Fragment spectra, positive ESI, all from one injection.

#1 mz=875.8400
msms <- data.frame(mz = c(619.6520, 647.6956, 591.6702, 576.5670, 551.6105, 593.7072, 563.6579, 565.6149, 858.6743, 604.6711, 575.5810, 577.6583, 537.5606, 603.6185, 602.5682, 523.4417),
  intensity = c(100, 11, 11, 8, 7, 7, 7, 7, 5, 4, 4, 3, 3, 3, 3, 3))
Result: Best ion formula, uncertain: C57H111O5+. This scan alone may not settle the call. Some main peaks are unassigned, so the spectrum may be mixed. Retention time: 4425 s.

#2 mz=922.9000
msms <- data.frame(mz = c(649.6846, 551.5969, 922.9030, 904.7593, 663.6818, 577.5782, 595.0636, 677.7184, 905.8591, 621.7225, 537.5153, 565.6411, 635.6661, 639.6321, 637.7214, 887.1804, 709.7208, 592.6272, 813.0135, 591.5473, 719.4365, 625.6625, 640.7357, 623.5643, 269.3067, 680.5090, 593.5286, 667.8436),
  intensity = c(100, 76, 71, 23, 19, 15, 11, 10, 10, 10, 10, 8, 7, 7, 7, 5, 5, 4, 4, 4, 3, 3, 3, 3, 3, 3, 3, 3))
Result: Best ion formula, uncertain: C59H118NO5+. The selected precursor is its M+2 isotope peak. Retention time: 4478 s.

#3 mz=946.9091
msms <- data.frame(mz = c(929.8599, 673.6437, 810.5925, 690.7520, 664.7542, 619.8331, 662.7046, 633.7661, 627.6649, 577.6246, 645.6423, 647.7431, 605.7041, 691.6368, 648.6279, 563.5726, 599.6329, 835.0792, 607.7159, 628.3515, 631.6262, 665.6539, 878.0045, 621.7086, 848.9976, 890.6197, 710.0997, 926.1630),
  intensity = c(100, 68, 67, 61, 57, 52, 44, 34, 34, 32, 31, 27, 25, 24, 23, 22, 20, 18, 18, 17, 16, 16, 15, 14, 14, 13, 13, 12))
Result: Best ion formula, uncertain: C61H120NO5+. Retention time: 4447 s.

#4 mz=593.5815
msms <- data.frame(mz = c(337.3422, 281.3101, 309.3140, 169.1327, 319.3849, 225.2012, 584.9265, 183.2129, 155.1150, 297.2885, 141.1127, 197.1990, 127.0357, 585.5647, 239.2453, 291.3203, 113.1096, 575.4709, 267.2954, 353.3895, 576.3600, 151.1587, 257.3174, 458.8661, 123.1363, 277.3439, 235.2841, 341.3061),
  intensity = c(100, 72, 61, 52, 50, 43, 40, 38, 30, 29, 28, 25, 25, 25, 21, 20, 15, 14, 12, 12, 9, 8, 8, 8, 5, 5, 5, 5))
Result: Best ion formula, uncertain: C39H77O3+. This scan alone may not settle the call. Some main peaks are unassigned, so the spectrum may be mixed. Retention time: 4429 s.

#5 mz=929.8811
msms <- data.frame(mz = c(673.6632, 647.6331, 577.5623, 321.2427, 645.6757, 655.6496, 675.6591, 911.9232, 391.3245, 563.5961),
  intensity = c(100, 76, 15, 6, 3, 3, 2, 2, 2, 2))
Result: Best ion formula, uncertain: C61H117O5+. This scan alone may not settle the call. Some main peaks are unassigned, so the spectrum may be mixed. Retention time: 4459 s.

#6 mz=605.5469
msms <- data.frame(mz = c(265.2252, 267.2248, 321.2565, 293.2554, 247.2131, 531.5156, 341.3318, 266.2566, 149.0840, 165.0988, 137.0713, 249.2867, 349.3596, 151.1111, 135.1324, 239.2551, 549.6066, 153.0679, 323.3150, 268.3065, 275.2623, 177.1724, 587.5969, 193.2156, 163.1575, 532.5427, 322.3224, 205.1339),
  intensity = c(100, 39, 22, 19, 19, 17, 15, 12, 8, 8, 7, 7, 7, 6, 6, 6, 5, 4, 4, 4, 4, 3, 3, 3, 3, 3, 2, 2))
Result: Best ion formula, uncertain: C39H73O4+. This scan alone may not settle the call. Retention time: 4413 s.

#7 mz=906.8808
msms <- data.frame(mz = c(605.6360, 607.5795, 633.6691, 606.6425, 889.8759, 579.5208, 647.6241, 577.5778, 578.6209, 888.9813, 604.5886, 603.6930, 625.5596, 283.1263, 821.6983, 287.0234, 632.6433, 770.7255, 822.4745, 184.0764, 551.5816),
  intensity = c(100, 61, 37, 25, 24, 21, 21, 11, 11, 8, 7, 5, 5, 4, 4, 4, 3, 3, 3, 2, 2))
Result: Best ion formula, uncertain: C58H116NO5+. This scan alone may not settle the call. Retention time: 4452 s.

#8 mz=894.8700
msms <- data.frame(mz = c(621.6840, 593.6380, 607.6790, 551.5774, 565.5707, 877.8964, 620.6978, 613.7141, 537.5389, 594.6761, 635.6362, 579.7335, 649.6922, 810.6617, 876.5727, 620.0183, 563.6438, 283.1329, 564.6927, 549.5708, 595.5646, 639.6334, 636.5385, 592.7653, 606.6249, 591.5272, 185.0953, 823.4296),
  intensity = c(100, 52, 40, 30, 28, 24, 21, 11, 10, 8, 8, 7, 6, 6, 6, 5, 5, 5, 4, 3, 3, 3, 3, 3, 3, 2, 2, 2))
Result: Best ion formula, uncertain: C57H114NO5+. The selected precursor is its M+2 isotope peak. Retention time: 4417 s.

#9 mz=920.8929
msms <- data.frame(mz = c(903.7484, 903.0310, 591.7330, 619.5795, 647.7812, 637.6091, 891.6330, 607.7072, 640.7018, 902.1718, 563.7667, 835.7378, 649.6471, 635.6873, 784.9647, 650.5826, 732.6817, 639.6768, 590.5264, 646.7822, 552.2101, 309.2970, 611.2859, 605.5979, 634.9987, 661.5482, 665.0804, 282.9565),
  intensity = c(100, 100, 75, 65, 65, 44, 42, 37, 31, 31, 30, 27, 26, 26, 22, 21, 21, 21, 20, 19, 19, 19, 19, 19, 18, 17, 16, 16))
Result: Best ion formula, uncertain: C59H118NO5+. This scan alone may not settle the call. Retention time: 4469 s.

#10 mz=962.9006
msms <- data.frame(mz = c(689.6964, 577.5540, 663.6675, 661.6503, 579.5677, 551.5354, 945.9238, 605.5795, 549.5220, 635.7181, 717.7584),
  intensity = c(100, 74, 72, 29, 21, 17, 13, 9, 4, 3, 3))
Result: Fragment formulas: 579.5677 C38H75O3+, 577.5540 C38H73O3+. Best ion formula, uncertain: C61H120NO6+. Retention time: 4437 s.

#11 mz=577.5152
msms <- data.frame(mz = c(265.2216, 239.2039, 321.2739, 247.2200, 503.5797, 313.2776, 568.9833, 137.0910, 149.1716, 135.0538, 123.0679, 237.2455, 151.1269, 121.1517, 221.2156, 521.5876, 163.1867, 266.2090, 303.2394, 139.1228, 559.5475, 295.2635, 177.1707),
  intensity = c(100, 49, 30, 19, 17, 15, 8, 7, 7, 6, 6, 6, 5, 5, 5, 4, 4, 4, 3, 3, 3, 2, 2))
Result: Composition C37H69O4+; not identified further. This scan alone may not settle the call. Retention time: 4414 s.

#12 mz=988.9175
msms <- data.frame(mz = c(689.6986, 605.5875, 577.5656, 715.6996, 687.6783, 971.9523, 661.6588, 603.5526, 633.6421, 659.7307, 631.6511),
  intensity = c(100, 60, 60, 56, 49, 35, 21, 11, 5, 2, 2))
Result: Best ion formula, uncertain: C63H122NO6+. This scan alone may not settle the call. Retention time: 4410 s.

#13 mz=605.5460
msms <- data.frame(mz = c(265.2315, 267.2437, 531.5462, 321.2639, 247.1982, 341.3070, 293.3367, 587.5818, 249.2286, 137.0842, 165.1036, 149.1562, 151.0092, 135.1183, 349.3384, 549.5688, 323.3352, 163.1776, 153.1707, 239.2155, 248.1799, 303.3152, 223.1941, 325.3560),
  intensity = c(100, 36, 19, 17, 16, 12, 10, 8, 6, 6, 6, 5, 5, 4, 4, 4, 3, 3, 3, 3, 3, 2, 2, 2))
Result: Best ion formula, uncertain: C39H73O4+. Retention time: 4481 s.

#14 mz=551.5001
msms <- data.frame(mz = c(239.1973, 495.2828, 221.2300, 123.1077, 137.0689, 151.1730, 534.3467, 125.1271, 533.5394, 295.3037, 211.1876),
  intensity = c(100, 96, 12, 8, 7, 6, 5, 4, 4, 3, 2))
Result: Composition C35H67O4+; not identified further. This scan alone may not settle the call. Retention time: 4411 s.

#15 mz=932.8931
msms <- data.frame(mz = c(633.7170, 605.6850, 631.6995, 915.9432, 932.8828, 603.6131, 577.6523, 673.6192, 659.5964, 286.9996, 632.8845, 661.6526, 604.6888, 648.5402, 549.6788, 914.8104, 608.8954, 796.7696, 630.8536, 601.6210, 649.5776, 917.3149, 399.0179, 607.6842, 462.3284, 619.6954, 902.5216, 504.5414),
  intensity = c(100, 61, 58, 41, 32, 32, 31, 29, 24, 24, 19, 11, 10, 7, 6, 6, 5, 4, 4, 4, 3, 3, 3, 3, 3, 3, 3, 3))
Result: Best ion formula, uncertain: C60H118NO5+. This scan alone may not settle the call. Retention time: 4432 s.

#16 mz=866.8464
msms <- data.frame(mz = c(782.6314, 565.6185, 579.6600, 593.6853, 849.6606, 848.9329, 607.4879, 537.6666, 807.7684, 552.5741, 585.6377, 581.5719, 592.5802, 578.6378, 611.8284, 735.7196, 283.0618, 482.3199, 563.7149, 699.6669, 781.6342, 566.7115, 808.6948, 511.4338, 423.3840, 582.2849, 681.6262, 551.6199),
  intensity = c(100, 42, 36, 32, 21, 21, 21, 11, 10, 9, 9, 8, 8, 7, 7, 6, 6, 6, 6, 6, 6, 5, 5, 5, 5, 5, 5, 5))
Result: Best ion formula, uncertain: C55H112NO5+. This scan alone may not settle the call. Retention time: 4470 s.

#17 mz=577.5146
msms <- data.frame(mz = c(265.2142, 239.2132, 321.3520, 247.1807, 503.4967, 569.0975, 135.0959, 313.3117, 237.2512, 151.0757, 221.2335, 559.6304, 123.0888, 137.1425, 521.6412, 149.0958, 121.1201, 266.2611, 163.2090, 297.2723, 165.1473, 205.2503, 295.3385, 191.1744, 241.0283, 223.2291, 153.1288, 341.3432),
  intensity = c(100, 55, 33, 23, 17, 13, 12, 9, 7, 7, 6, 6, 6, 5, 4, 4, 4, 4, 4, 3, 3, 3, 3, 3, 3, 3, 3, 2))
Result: Main product ions: 265.2142 C17H29O2+, 149.0958 C10H13O+. Best ion formula, uncertain: C37H69O4+. Retention time: 4480 s.

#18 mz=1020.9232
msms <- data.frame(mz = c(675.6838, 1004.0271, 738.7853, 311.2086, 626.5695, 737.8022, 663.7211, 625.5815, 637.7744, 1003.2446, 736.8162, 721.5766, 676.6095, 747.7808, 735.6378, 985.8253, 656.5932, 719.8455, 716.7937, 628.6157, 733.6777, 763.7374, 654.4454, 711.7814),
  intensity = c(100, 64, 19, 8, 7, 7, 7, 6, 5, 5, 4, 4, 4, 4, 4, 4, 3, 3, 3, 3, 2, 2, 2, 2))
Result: Best ion formula, uncertain: C67H122NO5+. Another ion of the same compound would help confirm this. Retention time: 4418 s.

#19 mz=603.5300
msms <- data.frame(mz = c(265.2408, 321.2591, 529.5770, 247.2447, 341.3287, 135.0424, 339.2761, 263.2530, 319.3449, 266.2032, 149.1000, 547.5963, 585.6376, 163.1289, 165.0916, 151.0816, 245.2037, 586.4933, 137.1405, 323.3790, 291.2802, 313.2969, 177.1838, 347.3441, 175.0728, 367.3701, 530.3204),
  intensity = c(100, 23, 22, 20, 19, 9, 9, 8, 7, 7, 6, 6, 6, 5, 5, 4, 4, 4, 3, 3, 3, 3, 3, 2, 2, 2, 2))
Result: Best ion formula, uncertain: C39H71O4+. Retention time: 4463 s.

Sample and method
Species: Homo sapiens
Instrument: LTQ Orbitrap Velos
Preparation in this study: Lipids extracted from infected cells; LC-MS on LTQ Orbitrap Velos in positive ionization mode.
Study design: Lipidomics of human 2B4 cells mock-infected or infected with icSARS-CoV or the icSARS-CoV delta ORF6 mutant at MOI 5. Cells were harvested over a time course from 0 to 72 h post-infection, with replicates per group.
Strain: 2B4
Dose: MOI 5
Time: 60 h post-infection
Treatment: icSARS-CoV delta ORF6 mutant infection
Material: cells
Method: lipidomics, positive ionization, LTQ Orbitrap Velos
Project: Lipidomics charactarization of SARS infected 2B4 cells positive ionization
